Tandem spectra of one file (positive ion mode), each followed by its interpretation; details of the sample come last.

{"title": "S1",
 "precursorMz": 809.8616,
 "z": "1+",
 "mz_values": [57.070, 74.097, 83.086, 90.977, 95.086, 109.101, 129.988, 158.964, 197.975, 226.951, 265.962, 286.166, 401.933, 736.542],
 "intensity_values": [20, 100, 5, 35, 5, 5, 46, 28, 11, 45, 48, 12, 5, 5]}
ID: Fragments with one fitting formula: 74.097 C4H12N+, 57.070 C4H9+. Retention 12.0 min.

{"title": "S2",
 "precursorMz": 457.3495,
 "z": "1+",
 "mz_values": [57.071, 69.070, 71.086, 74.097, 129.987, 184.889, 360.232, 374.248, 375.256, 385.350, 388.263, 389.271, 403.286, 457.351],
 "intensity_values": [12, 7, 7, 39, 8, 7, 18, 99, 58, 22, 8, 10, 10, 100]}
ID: Ion formula probably C24H50NaO6+. This ion alone may not settle the call. Some main peaks are unassigned, so the spectrum may be mixed. Retention 12.0 min.

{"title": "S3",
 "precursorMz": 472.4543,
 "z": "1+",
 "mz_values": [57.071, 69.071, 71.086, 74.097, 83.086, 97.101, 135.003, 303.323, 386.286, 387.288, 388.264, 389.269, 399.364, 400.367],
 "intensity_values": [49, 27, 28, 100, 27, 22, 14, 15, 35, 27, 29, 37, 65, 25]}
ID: Fragments with one fitting formula: 97.101 C7H13+, 83.086 C6H11+, 74.097 C4H12N+, 71.086 C5H11+, 69.071 C5H9+. Retention 12.0 min.

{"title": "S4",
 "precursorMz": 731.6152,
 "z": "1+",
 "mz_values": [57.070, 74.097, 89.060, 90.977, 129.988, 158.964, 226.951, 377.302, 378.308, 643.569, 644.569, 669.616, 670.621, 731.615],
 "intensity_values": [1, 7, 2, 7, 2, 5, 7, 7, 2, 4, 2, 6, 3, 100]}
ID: Fragments with one fitting formula: 89.060 C4H9O2+, 74.097 C4H12N+, 57.070 C4H9+. Retention 12.0 min.

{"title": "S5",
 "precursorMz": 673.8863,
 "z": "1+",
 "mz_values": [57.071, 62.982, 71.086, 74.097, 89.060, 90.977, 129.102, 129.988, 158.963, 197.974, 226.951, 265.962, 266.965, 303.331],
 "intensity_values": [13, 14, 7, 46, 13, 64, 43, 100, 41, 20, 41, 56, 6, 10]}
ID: Reads as inorganic or metal-containing ion. This scan alone may not settle the call. (p = 0.78). Retention 12.0 min.

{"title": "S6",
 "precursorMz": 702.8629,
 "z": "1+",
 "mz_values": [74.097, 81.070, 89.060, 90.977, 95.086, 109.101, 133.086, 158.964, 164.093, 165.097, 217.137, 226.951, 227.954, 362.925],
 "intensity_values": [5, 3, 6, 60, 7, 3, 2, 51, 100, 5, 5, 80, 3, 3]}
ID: Fragments with one fitting formula: 95.086 C7H11+, 89.060 C4H9O2+, 74.097 C4H12N+. Retention 12.0 min.

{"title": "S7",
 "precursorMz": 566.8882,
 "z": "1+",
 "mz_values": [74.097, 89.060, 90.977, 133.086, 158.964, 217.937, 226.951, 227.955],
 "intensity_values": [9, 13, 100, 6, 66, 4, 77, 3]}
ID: Reads as inorganic or metal-containing ion. (p = 0.80). Retention 12.0 min.

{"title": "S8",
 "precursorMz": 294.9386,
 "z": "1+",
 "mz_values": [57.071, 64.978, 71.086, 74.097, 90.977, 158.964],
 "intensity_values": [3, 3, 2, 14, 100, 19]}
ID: Reads as inorganic or metal-containing ion. (p = 0.80). Retention 12.0 min.

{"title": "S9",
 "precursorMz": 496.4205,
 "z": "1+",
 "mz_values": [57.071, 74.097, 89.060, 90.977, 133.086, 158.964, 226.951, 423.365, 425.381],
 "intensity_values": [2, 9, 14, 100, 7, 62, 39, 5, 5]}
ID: Ion formula probably C26H58NO7+. Some main peaks are unassigned, so the spectrum may be mixed. Retention 12.0 min.

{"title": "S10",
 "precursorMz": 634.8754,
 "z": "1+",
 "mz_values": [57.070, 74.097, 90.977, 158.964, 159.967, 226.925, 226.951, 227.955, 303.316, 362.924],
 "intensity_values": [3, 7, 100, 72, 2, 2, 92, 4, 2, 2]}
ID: Reads as inorganic or metal-containing ion. (p = 0.80). Retention 12.0 min.

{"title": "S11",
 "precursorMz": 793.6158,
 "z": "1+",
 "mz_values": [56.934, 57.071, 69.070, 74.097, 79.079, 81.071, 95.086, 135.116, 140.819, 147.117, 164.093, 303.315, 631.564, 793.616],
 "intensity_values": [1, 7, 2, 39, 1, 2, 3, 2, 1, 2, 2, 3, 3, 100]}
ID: Fragments with one fitting formula: 95.086 C7H11+, 74.097 C4H12N+, 69.070 C5H9+. Retention 12.0 min.

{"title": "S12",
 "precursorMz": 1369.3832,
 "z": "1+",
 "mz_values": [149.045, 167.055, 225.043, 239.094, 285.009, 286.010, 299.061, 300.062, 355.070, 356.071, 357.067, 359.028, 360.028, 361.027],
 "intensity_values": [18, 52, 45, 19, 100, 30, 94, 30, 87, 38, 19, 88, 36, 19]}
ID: Reads as siloxane background ion. (p = 0.95). Retention 12.0 min.

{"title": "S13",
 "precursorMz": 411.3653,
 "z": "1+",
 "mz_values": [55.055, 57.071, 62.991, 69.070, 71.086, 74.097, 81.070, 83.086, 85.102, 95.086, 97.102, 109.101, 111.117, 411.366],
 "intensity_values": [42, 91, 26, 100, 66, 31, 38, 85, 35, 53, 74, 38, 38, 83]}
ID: Fragments with one fitting formula: 111.117 C8H15+, 109.101 C8H13+, 97.102 C7H13+, 95.086 C7H11+, 85.102 C6H13+, 83.086 C6H11+, 81.070 C6H9+, 74.097 C4H12N+, 71.086 C5H11+, 69.070 C5H9+, 57.071 C4H9+. Retention 12.0 min.

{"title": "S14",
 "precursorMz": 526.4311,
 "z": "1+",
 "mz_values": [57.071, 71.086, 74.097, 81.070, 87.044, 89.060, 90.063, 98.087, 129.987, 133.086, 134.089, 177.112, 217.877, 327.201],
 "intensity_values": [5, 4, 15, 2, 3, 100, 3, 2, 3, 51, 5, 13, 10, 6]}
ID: Ion formula probably C27H60NO8+. Likely class: Organooxygen compounds. (p = 0.62). Retention 12.0 min.
Ranked candidates for C27H56O8 [M+NH4]+: 0.24 CCCCCCCCCCCCCOCCOCCOCCOCCOCCOCCOCCO; 0.03 CC(C)CCCCCCCCCCOCCOCCOCCOCCOCCOCCOCCO; 0.03 CCCCCCCCCCCC(C)OCCOCCOCCOCCOCCOCCOCCO (in silico); 0.70 other
Fragment ions: 57.071 C4H9+; 71.086 C5H11+

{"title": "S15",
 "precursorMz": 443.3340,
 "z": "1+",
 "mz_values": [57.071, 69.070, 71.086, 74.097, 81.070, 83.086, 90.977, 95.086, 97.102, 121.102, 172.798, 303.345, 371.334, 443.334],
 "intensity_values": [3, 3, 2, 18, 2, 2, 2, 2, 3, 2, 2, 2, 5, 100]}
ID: Composition C23H48NaO6+; not identified further. This ion alone may not settle the call. Retention 12.0 min.

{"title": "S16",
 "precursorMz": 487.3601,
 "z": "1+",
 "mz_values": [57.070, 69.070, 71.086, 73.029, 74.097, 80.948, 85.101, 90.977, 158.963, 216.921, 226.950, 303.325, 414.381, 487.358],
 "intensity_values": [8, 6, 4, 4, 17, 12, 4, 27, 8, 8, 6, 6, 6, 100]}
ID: Fragments with one fitting formula: 85.101 C6H13+, 74.097 C4H12N+, 73.029 C3H5O2+, 71.086 C5H11+, 69.070 C5H9+, 57.070 C4H9+. Retention 12.0 min.

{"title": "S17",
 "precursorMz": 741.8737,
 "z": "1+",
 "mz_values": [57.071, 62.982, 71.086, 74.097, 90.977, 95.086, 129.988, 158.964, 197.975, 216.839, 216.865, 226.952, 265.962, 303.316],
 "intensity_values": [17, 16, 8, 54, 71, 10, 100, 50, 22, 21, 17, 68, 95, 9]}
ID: Fragments with one fitting formula: 95.086 C7H11+, 74.097 C4H12N+, 71.086 C5H11+, 57.071 C4H9+. Retention 12.0 min.

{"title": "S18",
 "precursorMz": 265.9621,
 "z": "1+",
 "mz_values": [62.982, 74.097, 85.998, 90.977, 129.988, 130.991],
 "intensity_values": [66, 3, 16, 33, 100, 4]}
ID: Reads as inorganic or metal-containing ion. (p = 0.80). Retention 12.1 min.

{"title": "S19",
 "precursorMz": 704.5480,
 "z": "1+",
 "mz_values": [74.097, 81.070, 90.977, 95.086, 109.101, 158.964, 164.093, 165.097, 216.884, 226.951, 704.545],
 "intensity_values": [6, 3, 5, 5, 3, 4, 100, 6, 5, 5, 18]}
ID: Fragments with one fitting formula: 95.086 C7H11+, 74.097 C4H12N+. Retention 12.1 min.

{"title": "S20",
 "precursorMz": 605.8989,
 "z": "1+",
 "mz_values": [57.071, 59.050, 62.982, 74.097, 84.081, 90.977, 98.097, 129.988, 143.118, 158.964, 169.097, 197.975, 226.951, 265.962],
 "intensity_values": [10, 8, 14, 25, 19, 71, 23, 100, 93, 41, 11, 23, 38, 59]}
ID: Reads as inorganic or metal-containing ion. This scan alone may not settle the call. (p = 0.78). Retention 12.1 min.

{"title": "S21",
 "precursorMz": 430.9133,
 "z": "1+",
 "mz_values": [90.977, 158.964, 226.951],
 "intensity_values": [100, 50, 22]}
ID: Reads as salt cluster ion (C6H6O12Na7+). (p = 0.84). Retention 12.1 min.

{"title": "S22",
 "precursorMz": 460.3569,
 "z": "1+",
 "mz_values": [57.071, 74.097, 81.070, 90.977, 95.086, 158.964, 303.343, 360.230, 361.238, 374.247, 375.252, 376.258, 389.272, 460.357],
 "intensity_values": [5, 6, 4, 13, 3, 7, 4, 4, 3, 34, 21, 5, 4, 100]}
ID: Fragments with one fitting formula: 95.086 C7H11+, 81.070 C6H9+, 74.097 C4H12N+, 57.071 C4H9+. Retention 12.1 min.

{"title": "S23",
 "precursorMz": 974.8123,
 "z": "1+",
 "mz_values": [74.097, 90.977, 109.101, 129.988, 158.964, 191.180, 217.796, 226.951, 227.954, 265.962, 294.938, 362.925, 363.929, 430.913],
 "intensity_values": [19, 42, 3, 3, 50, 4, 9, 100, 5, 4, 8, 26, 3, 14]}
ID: Reads as salt cluster ion (C14H10O24F6Na13+). (p = 0.88). Retention 12.1 min.

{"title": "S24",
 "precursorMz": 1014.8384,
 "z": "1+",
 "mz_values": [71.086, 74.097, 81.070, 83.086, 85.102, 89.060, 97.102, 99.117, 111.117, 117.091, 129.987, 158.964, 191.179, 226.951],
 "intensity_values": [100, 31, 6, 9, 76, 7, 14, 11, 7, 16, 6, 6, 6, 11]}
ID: Ion formula probably C55H116NO14+. The call may need more than this one scan. (p = 0.61). Retention 12.1 min.
Fragment ions: 71.086 C5H11+; 81.070 C6H9+; 83.086 C6H11+; 85.102 C6H13+; 97.102 C7H13+; 99.117 C7H15+; 111.117 C8H15+; 117.091 C6H13O2+; 191.179 C14H23+

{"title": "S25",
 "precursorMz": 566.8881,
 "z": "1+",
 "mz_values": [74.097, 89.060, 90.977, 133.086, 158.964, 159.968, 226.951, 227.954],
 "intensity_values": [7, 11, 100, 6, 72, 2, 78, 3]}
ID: Reads as inorganic or metal-containing ion. (p = 0.80). Retention 12.1 min.

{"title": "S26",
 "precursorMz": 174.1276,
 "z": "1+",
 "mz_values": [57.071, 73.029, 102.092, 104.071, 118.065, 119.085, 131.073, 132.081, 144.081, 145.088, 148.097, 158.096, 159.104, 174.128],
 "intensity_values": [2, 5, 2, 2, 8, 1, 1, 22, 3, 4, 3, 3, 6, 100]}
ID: [M+H]+ of C12H15N, probably 2,2,4-Trimethyl-1,2-dihydroquinoline, CC1=CC(C)(C)Nc2ccccc21. Likely class: Quinolines and derivatives. (p = 0.74). Retention 12.1 min.
Ranked candidates for C12H15N [M+H]+: 0.74 2,2,4-Trimethyl-1,2-dihydroquinoline, CC1=CC(C)(C)Nc2ccccc21; 0.26 other
Fragment ions: 57.071 C4H9+ (C8H7N lost); 118.065 C8H8N+ (C4H8 lost); 119.085 C9H11+ (C3H5N lost); 132.081 C9H10N+ (C3H6 lost); 144.081 C10H10N+ (C2H6 lost); 158.096 C11H12N+ (CH4 lost); 159.104 C11H13N+•; 174.128 C12H16N+ precursor

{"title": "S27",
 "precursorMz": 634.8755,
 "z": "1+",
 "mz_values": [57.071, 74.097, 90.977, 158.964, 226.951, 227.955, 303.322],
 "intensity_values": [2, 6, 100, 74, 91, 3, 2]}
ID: Reads as inorganic or metal-containing ion. (p = 0.80). Retention 12.1 min.

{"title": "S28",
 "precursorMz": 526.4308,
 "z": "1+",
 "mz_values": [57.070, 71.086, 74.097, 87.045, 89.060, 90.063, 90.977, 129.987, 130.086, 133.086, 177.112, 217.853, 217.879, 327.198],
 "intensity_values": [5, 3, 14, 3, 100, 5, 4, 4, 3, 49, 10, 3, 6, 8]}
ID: Ion formula probably C27H60NO8+. Likely class: Organooxygen compounds. (p = 0.62). Retention 12.1 min.
Ranked candidates for C27H56O8 [M+NH4]+: 0.24 CCCCCCCCCCCCCOCCOCCOCCOCCOCCOCCOCCO; 0.03 CC(C)CCCCCCCCCCOCCOCCOCCOCCOCCOCCOCCO; 0.03 CCCCCCCCCCCC(C)OCCOCCOCCOCCOCCOCCOCCO (in silico); 0.70 other
Fragment ions: 57.070 C4H9+

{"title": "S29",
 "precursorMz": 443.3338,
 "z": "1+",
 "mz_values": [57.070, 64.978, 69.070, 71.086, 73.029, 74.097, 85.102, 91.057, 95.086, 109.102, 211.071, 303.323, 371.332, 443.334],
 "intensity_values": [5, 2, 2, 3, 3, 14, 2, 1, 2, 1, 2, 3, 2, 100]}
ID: Composition C23H48NaO6+; not identified further. This ion alone may not settle the call. Retention 12.1 min.

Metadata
Source given for the study: environmental samples
Mass spectrometer: Q Exactive HF
Preparation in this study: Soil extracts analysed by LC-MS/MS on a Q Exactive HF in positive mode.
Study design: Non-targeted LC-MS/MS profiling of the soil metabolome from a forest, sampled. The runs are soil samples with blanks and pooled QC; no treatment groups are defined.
Setting: forest
Material: forest soil
Method: positive mode LC-MS/MS, Q Exactive HF
Project: Tuebingen Forest Soil Meta-Metabolome
Accession: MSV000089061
